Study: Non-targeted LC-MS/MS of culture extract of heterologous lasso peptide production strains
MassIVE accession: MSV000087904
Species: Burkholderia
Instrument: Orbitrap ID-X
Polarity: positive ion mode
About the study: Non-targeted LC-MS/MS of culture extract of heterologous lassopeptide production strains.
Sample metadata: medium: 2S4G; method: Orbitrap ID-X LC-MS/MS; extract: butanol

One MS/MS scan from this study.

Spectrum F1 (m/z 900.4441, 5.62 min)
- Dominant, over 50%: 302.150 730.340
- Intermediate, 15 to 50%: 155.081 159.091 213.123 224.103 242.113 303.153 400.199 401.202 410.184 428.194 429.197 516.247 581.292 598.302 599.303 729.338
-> Ion C45H59N10O10+, likely [M+H]+ of C45H58N10O10; structure open. What was isolated is the M+1 isotope of that ion. Estimated probability 0.83.
